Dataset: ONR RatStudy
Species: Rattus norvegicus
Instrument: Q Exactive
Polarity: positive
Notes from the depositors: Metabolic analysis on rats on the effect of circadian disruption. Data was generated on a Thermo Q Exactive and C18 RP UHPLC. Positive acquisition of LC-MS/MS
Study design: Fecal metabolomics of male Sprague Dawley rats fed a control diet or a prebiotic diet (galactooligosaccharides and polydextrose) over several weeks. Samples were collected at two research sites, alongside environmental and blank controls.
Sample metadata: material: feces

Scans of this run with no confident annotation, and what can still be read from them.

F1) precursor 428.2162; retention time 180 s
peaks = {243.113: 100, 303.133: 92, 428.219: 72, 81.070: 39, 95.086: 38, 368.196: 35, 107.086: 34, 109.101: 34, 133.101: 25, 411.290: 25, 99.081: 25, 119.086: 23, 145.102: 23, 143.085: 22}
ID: Precursor loses C2H4O2 to 368.196. Fragments with one fitting formula: 107.086 C8H11+, 95.086 C7H11+, 81.070 C6H9+. No formula scored well. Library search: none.

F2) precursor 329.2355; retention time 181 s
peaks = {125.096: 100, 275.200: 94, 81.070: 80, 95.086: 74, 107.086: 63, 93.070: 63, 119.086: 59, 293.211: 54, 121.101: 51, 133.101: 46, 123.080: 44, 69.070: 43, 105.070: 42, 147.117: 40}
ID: Fragments with one fitting formula: 107.086 C8H11+, 95.086 C7H11+, 81.070 C6H9+. No formula scored well. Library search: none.

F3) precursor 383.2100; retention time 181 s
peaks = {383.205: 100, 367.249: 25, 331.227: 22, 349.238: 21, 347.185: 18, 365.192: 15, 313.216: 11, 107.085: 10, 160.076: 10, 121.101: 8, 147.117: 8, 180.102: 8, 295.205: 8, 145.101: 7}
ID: Fragments with one fitting formula: 147.117 C11H15+, 121.101 C9H13+, 107.085 C8H11+. No formula scored well. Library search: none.

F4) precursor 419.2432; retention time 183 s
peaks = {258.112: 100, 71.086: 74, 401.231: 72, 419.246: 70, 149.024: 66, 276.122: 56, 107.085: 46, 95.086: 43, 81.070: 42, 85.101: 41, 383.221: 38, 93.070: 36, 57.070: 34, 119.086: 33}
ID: Precursor loses H2O to 401.231, 2 H2O to 383.221. Fragments with one fitting formula: 107.085 C8H11+, 95.086 C7H11+, 71.086 C5H11+. No formula scored well. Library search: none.

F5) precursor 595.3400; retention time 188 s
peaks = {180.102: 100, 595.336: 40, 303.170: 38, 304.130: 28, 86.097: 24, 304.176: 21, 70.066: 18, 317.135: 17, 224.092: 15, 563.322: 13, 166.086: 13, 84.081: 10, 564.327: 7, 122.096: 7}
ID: Fragments with one fitting formula: 86.097 C5H12N+, 84.081 C5H10N+, 70.066 C4H8N+. No formula scored well. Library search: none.

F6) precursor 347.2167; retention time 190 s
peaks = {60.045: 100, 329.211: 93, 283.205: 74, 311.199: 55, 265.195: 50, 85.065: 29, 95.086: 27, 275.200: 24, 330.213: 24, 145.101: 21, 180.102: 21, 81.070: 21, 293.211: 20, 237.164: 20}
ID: Fragments with one fitting formula: 145.101 C11H13+, 95.086 C7H11+, 60.045 C2H6NO+. No formula scored well. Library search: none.

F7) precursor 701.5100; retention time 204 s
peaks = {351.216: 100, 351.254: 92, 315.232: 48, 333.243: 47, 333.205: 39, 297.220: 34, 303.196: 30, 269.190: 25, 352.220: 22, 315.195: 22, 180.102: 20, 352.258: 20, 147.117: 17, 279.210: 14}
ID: Fragments with one fitting formula: 147.117 C11H15+. No formula scored well. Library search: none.

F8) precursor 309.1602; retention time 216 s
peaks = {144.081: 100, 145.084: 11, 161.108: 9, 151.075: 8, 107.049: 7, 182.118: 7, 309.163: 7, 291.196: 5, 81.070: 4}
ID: Likely formula C19H20N2O2 ([M+H]+, ion C19H21N2O2+). Estimated probability 0.72.

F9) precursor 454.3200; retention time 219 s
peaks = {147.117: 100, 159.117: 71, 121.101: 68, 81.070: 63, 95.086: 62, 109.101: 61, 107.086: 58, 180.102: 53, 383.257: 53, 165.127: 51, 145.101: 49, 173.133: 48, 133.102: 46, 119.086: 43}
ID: Main product ions: 159.117 C12H15+, 147.117 C11H15+, 121.101 C9H13+, 81.070 C6H9+. Tentative composition C25H44NO6+. Estimated probability 0.70.

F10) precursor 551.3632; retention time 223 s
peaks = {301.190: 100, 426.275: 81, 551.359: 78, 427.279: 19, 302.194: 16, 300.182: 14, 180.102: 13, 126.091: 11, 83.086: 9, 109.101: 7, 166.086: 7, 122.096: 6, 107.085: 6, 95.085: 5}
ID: Assigned ions: 426.275 C25H36N3O3+, 301.190 C18H25N2O2+, 180.102 C10H14NO2+, 126.091 C7H12NO+. Tentative composition C32H47N4O4+. Estimated probability 0.50.

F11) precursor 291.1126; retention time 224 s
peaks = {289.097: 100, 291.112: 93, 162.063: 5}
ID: Candidate ion formulas, none certain: C18H15N2O2+ (score 0.83, explains 86%). If right, neutral C18H14N2O2, [M+H]+. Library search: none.

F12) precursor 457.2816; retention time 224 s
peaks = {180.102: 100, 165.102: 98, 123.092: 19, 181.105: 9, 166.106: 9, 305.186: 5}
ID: Tentative composition C25H37N4O4+. Estimated probability 0.51.

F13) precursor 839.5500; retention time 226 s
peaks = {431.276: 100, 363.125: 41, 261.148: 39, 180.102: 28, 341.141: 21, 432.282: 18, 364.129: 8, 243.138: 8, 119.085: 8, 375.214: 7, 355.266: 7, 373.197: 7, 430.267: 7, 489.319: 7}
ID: Fragments with one fitting formula: 119.085 C9H11+. No formula scored well. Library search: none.

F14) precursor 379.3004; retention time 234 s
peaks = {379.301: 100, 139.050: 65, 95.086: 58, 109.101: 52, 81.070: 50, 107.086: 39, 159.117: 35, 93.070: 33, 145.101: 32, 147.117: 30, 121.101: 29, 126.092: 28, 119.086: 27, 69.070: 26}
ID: Fragments: 109.101 C8H13+, 95.086 C7H11+. Composition C27H39O+; not identified further. Estimated probability 1.00.

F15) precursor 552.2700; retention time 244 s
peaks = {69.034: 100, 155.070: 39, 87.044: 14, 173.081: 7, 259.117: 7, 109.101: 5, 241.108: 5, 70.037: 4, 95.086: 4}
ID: [M+NH4]+ of C24H38O13, probably CC(O)CC(=O)OC(C)CC(=O)OC(C)CC(=O)OC(C)CC(=O)OC(C)CC(=O)OC(C)CC(=O)O. Estimated probability 0.77.
Candidates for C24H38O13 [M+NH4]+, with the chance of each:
  CC(O)CC(=O)OC(C)CC(=O)OC(C)CC(=O)OC(C)CC(=O)OC(C)CC(=O)OC(C)CC(=O)O (77%)
  other (23%)

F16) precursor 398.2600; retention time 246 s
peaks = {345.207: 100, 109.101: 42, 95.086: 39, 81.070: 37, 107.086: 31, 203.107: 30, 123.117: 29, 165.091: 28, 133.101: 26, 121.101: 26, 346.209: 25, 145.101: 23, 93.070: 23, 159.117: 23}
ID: Fragments with one fitting formula: 109.101 C8H13+, 95.086 C7H11+, 81.070 C6H9+. No formula scored well. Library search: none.

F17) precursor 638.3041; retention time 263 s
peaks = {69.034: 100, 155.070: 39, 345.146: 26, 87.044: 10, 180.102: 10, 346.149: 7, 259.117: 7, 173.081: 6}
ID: Fragments: 180.102 C10H14NO2+, 155.070 C8H11O3+, 87.044 C4H7O2+, 69.034 C4H5O+. [M+NH4]+ of C28H44O15, probably CC(O)CC(=O)OC(C)CC(=O)OC(C)CC(=O)OC(C)CC(=O)OC(C)CC(=O)OC(C)CC(=O)OC(C)CC(=O)O. Class: Carboxylic acids and derivatives. Estimated probability 0.76.
Candidates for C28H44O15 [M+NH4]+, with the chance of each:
  CC(O)CC(=O)OC(C)CC(=O)OC(C)CC(=O)OC(C)CC(=O)OC(C)CC(=O)OC(C)CC(=O)OC(C)CC(=O)O (76%)
  other (24%)

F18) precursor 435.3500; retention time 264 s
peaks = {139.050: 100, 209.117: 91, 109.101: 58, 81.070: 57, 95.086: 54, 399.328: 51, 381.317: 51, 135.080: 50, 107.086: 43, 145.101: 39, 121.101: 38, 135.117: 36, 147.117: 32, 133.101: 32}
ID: Precursor loses 2 H2O to 399.328, 3 H2O to 381.317. Composition C27H47O4+; not identified further. This ion alone may not settle the call. Estimated probability 0.92.

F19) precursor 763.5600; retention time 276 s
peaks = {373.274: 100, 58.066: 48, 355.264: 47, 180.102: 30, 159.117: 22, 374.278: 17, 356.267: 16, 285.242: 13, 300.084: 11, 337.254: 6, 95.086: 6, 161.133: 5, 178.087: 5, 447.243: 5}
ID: Fragments with one fitting formula: 159.117 C12H15+, 95.086 C7H11+, 58.066 C3H8N+. No formula scored well. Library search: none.

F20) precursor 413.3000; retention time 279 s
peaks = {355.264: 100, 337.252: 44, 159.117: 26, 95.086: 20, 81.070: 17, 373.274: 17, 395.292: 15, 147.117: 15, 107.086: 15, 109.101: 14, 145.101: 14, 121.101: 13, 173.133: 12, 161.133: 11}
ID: Fragments with one fitting formula: 159.117 C12H15+, 95.086 C7H11+, 81.070 C6H9+. Candidate ion formulas, none certain: C25H42NaO3+ (score 0.24, explains 100%). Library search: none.

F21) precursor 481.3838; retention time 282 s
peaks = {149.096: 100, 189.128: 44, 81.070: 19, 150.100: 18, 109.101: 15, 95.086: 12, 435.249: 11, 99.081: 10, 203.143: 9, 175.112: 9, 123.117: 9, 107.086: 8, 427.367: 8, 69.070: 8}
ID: Fragments with one fitting formula: 109.101 C8H13+, 95.086 C7H11+, 81.070 C6H9+. Candidate ion formulas, none certain: C24H53N2O7+ (score 0.11, explains 91%). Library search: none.

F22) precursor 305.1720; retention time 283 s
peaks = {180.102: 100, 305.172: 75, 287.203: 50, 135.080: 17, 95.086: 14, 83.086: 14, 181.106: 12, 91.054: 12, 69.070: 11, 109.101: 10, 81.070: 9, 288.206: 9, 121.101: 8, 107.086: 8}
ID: Fragments with one fitting formula: 95.086 C7H11+, 91.054 C7H7+, 83.086 C6H11+. No formula scored well. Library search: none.

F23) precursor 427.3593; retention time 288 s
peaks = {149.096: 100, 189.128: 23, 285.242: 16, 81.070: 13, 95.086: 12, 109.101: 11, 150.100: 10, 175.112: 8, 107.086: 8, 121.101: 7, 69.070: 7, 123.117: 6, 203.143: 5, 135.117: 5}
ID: Likely formula C29H46O2 ([M+H]+, ion C29H47O2+). Estimated probability 0.81.
Candidates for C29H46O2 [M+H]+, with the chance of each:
  CC(C)=CCCC(C)=CCCC(C)CCCC1(C)CCc2c(C)c(O)c(C)c(C)c2O1 (14%)
  CC(=CCCC1(C)CCc2c(C)cc(C)c(C)c2O1)CCC=C(C)CCCC(C)CO (in silico) (9%)
  other (77%)

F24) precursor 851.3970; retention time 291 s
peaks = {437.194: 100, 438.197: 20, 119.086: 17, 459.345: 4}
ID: Tentative composition C48H60NaO12+. Estimated probability 0.73.

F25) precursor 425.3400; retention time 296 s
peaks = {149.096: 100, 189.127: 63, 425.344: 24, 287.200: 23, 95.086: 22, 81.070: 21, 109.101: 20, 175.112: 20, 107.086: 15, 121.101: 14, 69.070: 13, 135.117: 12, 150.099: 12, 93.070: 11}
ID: [M+H]+ of C29H44O2; a weak lead is alpha-Tocotrienol, CC(C)=CCCC(C)=CCCC(C)=CCCC1(C)CCc2c(C)c(O)c(C)c(C)c2O1 or something close to it. Estimated probability 0.51.
Candidates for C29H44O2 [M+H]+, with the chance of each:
  alpha-Tocotrienol, CC(C)=CCCC(C)=CCCC(C)=CCCC1(C)CCc2c(C)c(O)c(C)c(C)c2O1 (31%)
  CC(=CCCC(C)=CCCC(C)=CCCC1(C)CCc2c(C)cc(C)c(C)c2O1)CO (in silico) (6%)
  CC(C)C1=C2C3CCC4C(C)(CCC5C(C)(C)CCCC54C)C3CCC2(C=O)CC1=O (3%)
  other (60%)

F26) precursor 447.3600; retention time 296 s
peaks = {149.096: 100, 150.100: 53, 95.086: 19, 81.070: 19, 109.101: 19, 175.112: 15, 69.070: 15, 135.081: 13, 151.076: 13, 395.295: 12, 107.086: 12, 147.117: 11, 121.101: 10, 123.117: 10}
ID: Fragments with one fitting formula: 109.101 C8H13+, 95.086 C7H11+, 81.070 C6H9+. Candidate ion formulas, none certain: C27H47N2O3+ (score 0.19, explains 96%). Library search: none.

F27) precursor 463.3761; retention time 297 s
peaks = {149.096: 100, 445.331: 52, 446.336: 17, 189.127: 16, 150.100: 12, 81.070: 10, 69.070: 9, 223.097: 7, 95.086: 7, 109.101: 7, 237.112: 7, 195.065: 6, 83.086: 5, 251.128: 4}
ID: Main product ions: 223.097 C12H15O4+, 189.127 C13H17O+, 149.096 C10H13O+, 95.086 C7H11+, 81.070 C6H9+, 69.070 C5H9+. Likely formula C29H50O4 ([M+H]+, ion C29H51O4+). Class: Prenol lipids. Estimated probability 0.89.

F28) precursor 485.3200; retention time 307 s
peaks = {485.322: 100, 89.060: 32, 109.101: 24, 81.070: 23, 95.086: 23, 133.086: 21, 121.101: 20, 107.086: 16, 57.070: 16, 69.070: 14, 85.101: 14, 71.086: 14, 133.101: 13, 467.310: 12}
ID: Precursor loses H2O to 467.310. Fragments with one fitting formula: 109.101 C8H13+, 89.060 C4H9O2+, 81.070 C6H9+. Candidate ion formulas, none certain: C25H45N2O7+ (score 0.33, explains 100%). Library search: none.

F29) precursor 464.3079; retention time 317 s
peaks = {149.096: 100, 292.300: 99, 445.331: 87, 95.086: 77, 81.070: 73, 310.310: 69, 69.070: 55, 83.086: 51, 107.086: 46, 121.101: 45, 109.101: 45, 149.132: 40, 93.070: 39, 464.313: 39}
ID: Fragments with one fitting formula: 95.086 C7H11+, 81.070 C6H9+, 69.070 C5H9+. No formula scored well. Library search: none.
